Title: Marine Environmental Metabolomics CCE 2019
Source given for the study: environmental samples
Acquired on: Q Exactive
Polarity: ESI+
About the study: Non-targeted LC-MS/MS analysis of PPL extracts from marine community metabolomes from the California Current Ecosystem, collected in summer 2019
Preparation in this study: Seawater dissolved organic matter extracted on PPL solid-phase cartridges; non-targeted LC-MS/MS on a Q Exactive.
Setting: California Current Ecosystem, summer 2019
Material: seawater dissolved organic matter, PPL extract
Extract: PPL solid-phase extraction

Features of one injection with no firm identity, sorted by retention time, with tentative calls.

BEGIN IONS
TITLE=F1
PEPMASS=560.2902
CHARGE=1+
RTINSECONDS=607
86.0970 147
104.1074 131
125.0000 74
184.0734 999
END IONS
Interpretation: Small ions: 104.1074 C5H14NO+, 86.0970 C5H12N+. No confident formula. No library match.

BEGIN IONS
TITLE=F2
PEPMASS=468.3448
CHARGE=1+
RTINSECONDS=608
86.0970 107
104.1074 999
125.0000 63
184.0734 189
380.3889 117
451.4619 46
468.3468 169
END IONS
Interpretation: Likely the lipid LPC O-15:0 (C23H50NO6P, [M+H]+).
Peak assignments: 86.0970 C5H12N+; 104.1074 C5H14NO+; 125.0000 C2H6O4P+; 184.0734 C5H15NO4P+; 468.3468 C23H51NO6P+ precursor

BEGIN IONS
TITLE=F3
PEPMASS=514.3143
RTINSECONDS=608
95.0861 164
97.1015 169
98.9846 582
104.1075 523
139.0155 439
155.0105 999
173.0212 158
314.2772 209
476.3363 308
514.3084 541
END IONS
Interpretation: Small ions: 104.1075 C5H14NO+, 97.1015 C7H13+, 95.0861 C7H11+. Tentative formulas, best first: C23H49NO9P+ 0.15. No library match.

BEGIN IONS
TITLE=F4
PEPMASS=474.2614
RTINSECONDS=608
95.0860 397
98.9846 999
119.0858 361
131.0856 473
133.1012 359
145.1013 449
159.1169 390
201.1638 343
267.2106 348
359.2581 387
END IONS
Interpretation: Ion formula probably C23H41NO7P+.
Peak assignments: 95.0860 C7H11+; 98.9846 H4O4P+; 119.0858 C9H11+; 131.0856 C10H11+; 159.1169 C12H15+; 201.1638 C15H21+; 267.2106 C20H27+

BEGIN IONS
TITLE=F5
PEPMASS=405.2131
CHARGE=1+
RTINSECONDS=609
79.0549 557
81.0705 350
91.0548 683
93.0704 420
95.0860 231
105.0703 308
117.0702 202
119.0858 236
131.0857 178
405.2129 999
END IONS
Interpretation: Small ions: 131.0857 C10H11+, 119.0858 C9H11+, 117.0702 C9H9+, 105.0703 C8H9+, 95.0860 C7H11+, 93.0704 C7H9+, 91.0548 C7H7+, 81.0705 C6H9+, 79.0549 C6H7+. Tentative formulas, best first: C20H29N4O5+ 0.46. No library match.

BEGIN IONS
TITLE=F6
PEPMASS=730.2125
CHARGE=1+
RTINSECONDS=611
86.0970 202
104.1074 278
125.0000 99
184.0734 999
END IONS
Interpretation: Small ions: 104.1074 C5H14NO+, 86.0970 C5H12N+. No confident formula. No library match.

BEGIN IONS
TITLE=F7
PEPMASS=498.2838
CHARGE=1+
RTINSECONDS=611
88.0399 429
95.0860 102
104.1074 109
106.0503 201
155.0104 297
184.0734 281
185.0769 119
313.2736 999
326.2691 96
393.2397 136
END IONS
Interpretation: Tentatively the lipid LPS 16:0 (C22H44NO9P, [M+H]+).
Peak assignments: 88.0399 C3H6NO2+; 95.0860 C7H11+; 104.1074 C5H14NO+; 106.0503 C3H8NO3+; 155.0104 C3H8O5P+; 184.0734 C5H15NO4P+; 313.2736 C19H37O3+; 326.2691 C19H36NO3+

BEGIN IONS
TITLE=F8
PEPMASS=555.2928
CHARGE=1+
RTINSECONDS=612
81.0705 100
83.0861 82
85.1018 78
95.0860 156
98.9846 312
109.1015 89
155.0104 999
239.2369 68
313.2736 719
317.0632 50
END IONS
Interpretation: Likely the lipid LPI 16:0 (C25H49O12P, [M+H-H2O]+).
Peak assignments: 81.0705 C6H9+; 83.0861 C6H11+; 85.1018 C6H13+; 95.0860 C7H11+; 98.9846 H4O4P+; 109.1015 C8H13+; 155.0104 C3H8O5P+; 239.2369 C16H31O+; 313.2736 C19H37O3+; 317.0632 C9H18O10P+

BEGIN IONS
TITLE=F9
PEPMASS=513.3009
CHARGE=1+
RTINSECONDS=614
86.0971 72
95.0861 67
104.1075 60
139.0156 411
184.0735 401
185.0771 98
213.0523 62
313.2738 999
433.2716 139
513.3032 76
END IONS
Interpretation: Small ions: 104.1075 C5H14NO+, 95.0861 C7H11+, 86.0971 C5H12N+. No confident formula. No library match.

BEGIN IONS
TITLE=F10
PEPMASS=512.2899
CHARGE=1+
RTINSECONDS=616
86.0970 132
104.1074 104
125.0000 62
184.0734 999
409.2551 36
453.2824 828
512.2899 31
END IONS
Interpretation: Small ions: 104.1074 C5H14NO+, 86.0970 C5H12N+. No confident formula. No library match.

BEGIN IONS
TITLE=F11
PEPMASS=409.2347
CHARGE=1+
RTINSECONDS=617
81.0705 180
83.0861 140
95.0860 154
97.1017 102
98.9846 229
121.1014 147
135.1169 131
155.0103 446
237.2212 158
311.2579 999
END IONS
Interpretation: The ion is C19H38O7P+. Class: Glycerophospholipids.
Peak assignments: 81.0705 C6H9+; 83.0861 C6H11+; 95.0860 C7H11+; 97.1017 C7H13+; 98.9846 H4O4P+; 135.1169 C10H15+; 155.0103 C3H8O5P+; 237.2212 C16H29O+

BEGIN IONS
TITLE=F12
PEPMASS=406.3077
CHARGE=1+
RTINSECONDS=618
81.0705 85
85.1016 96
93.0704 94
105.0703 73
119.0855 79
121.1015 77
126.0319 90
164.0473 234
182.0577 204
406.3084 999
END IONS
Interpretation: Ion formula probably C21H45NO4P+. This ion alone may not settle the call.
Peak assignments: 81.0705 C6H9+; 85.1016 C6H13+; 93.0704 C7H9+; 105.0703 C8H9+; 119.0855 C9H11+; 126.0319 C2H9NO3P+; 164.0473 C5H11NO3P+; 182.0577 C5H13NO4P+; 406.3084 C21H45NO4P+ precursor

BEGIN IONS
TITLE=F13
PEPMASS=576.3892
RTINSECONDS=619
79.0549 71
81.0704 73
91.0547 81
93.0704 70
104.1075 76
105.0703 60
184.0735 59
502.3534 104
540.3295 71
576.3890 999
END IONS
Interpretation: Tentative formulas, best first: C33H54NO7+ 0.78. Assuming C33H54NO7+: fragments: 502.3534 C30H48NO5+, 105.0703 C8H9+, 104.1075 C5H14NO+, 93.0704 C7H9+, 91.0547 C7H7+, 81.0704 C6H9+, 79.0549 C6H7+. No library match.

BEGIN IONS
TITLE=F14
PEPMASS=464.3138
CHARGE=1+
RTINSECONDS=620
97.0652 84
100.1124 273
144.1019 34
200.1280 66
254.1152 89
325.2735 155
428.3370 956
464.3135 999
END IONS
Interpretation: Small ions: 100.1124 C6H14N+, 97.0652 C6H9O+. No confident formula. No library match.

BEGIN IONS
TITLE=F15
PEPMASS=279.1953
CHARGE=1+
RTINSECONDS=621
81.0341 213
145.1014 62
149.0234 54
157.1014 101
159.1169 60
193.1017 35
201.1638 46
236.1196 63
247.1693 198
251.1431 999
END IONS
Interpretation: The ion is C17H27O3+. Much of the strong signal is not assigned to this ion.

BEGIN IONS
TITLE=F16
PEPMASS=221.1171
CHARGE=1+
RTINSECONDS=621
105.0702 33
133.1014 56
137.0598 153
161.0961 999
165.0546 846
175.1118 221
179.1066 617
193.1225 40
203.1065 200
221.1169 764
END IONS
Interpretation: C13H17O3+; most likely C13H16O3 as [M+H]+. No structure assigned.
Structure candidates for C13H16O3 [M+H]+, most likely first: CC(=O)C=CC12OC1(C)C=CC(=O)C2(C)C 29%; 7-tert-butyl-1-oxaspiro[4.5]deca-6,9-diene-2,8-dione, CC(C)(C)C1=CC2(C=CC1=O)CCC(=O)O2 5%; other 66%
Peak assignments: 137.0598 C8H9O2+ (loss of C5H8O); 161.0961 C11H13O+ (loss of C2H4O2); 165.0546 C9H9O3+ (loss of C4H8); 175.1118 C12H15O+ (loss of CH2O2); 179.1066 C11H15O2+ (loss of C2H2O); 193.1225 C12H17O2+ (loss of CO); 203.1065 C13H15O2+ (loss of H2O); 221.1169 C13H17O3+ precursor

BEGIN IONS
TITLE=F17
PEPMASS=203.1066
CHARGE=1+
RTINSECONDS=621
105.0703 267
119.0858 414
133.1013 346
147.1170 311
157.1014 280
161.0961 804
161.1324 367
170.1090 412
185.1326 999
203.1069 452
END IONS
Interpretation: The ion is C13H15O2+.
Peak assignments: 105.0703 C8H9+ (loss of C5H6O2); 119.0858 C9H11+ (loss of C4H4O2); 147.1170 C11H15+ (loss of C2O2); 161.0961 C11H13O+ (loss of C2H2O); 203.1069 C13H15O2+ precursor

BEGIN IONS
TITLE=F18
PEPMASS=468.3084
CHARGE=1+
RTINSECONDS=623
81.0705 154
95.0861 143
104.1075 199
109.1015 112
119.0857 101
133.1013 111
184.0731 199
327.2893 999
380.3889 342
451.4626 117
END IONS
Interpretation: Ion formula probably C22H47NO7P+. Class: Glycerophospholipids.
Peak assignments: 81.0705 C6H9+; 95.0861 C7H11+; 104.1075 C5H14NO+; 109.1015 C8H13+; 119.0857 C9H11+; 184.0731 C5H15NO4P+; 327.2893 C20H39O3+

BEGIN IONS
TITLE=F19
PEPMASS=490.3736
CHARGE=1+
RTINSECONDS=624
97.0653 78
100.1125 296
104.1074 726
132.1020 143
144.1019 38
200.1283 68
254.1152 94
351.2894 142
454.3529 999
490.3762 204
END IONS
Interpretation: [M+H]+ of C26H51NO7; probably LDGCC 16:0, CCCCCCCCCCCCCCCC(=O)OCC(O)COC(OCC[N+](C)(C)C)C(=O)[O-] or a near isomer.
Structure candidates for C26H51NO7 [M+H]+, most likely first: LDGCC 16:0, CCCCCCCCCCCCCCCC(=O)OCC(O)COC(OCC[N+](C)(C)C)C(=O)[O-] 13%; other 87%
Peak assignments: 97.0653 C6H9O+; 100.1125 C6H14N+; 104.1074 C5H14NO+; 132.1020 C6H14NO2+; 200.1283 C10H18NO3+; 454.3529 C26H48NO5+ (loss of 2 H2O); 490.3762 C26H52NO7+ precursor

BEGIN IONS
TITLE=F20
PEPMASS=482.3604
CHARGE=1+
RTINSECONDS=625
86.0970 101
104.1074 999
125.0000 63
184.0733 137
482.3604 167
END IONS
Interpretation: Likely the lipid LPC O-16:0 (C24H52NO6P, [M+H]+).
Peak assignments: 86.0970 C5H12N+; 104.1074 C5H14NO+; 125.0000 C2H6O4P+; 184.0733 C5H15NO4P+; 482.3604 C24H53NO6P+ precursor

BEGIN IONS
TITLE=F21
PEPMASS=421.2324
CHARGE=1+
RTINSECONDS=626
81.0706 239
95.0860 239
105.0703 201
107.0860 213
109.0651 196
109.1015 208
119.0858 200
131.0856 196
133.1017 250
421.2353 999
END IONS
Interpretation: C18H39NaO7P+; most likely C18H39O7P as [M+Na]+. No structure assigned.
Structure candidates for C18H39O7P [M+Na]+, most likely first: Tri(butoxyethyl)phosphate, CCCCOCCOP(=O)(OCCOCCCC)OCCOCCCC 12%; tris[2-(2-methylpropoxy)ethyl] phosphate, CC(C)COCCOP(=O)(OCCOCC(C)C)OCCOCC(C)C 3%; other 85%
Peak assignments: 81.0706 C6H9+; 95.0860 C7H11+; 105.0703 C8H9+; 107.0860 C8H11+; 109.0651 C7H9O+; 109.1015 C8H13+; 119.0858 C9H11+; 131.0856 C10H11+; 421.2353 C18H39NaO7P+ precursor

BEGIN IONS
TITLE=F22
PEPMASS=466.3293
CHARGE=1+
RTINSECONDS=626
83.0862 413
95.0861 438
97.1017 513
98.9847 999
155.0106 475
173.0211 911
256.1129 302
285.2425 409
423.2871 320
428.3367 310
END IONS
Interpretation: C23H49NO6P+; most likely C23H48NO6P as [M+H]+. No structure assigned. Class: Glycerophospholipids.
Peak assignments: 83.0862 C6H11+; 95.0861 C7H11+; 97.1017 C7H13+; 98.9847 H4O4P+; 155.0106 C3H8O5P+; 173.0211 C3H10O6P+; 285.2425 C17H33O3+; 423.2871 C21H44O6P+ (loss of C2H5N)

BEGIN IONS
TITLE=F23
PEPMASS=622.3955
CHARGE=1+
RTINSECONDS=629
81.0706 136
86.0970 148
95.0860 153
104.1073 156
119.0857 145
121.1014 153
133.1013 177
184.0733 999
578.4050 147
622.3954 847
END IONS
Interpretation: Tentative formulas, best first: C34H56NO9+ 0.52. Assuming C34H56NO9+: assigned ions: 119.0857 C9H11+, 95.0860 C7H11+, 81.0706 C6H9+. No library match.

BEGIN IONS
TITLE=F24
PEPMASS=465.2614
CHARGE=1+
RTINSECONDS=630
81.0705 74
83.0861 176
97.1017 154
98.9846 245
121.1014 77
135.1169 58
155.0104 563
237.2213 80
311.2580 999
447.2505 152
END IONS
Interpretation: Ion formula probably C22H42O8P+. Class: Glycerophospholipids.
Peak assignments: 81.0705 C6H9+; 83.0861 C6H11+; 97.1017 C7H13+; 98.9846 H4O4P+; 135.1169 C10H15+; 155.0104 C3H8O5P+; 237.2213 C16H29O+; 311.2580 C19H35O3+

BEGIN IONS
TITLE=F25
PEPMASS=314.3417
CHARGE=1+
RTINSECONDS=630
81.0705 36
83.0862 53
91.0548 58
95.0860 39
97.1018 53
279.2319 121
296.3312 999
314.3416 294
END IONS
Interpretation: Likely the lipid SPB 20:0;O (C20H43NO, [M+H]+).
Peak assignments: 83.0862 C6H11+; 97.1018 C7H13+; 296.3312 C20H42N+ (loss of H2O); 314.3416 C20H44NO+ precursor

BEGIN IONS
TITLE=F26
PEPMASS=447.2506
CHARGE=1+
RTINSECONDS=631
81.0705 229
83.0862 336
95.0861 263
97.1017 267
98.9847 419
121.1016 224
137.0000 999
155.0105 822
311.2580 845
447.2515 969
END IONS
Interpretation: Ion formula probably C22H40O7P+. Class: Glycerophospholipids.
Peak assignments: 81.0705 C6H9+; 83.0862 C6H11+; 95.0861 C7H11+; 97.1017 C7H13+; 98.9847 H4O4P+; 137.0000 C3H6O4P+; 155.0105 C3H8O5P+; 311.2580 C19H35O3+; 447.2515 C22H40O7P+ precursor

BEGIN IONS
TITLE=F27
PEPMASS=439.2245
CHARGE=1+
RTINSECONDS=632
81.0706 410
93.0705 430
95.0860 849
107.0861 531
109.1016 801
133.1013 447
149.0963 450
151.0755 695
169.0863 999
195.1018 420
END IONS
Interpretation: Small ions: 149.0963 C10H13O+, 109.1016 C8H13+, 107.0861 C8H11+, 95.0860 C7H11+, 93.0705 C7H9+, 81.0706 C6H9+. Tentative formulas, best first: C23H36O6P+ 0.43. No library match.

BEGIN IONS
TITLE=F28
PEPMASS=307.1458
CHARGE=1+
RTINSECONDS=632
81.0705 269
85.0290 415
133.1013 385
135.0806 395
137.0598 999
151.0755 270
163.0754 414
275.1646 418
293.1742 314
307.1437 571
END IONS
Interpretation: Small ions: 135.0806 C9H11O+, 85.0290 C4H5O2+, 81.0705 C6H9+. No confident formula. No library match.

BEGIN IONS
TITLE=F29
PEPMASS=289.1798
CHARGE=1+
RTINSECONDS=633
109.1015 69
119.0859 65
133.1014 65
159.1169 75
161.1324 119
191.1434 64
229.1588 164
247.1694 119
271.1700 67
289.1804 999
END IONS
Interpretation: C18H25O3+; most likely C18H24O3 as [M+H]+. No structure assigned.
Peak assignments: 109.1015 C8H13+; 119.0859 C9H11+; 159.1169 C12H15+; 161.1324 C12H17+; 191.1434 C13H19O+ (loss of C5H6O2); 229.1588 C16H21O+ (loss of C2H4O2); 247.1694 C16H23O2+ (loss of C2H2O); 271.1700 C18H23O2+ (loss of H2O); 289.1804 C18H25O3+ precursor

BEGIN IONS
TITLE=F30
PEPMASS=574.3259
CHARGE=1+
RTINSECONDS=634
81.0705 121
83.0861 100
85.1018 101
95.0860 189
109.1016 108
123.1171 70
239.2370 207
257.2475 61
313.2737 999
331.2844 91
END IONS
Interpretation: Tentatively the lipid SQMG 16:0 (C25H48O11S, [M+NH4]+).
Peak assignments: 81.0705 C6H9+; 83.0861 C6H11+; 85.1018 C6H13+; 95.0860 C7H11+; 109.1016 C8H13+; 123.1171 C9H15+; 239.2370 C16H31O+; 257.2475 C16H33O2+; 313.2737 C19H37O3+; 331.2844 C19H39O4+
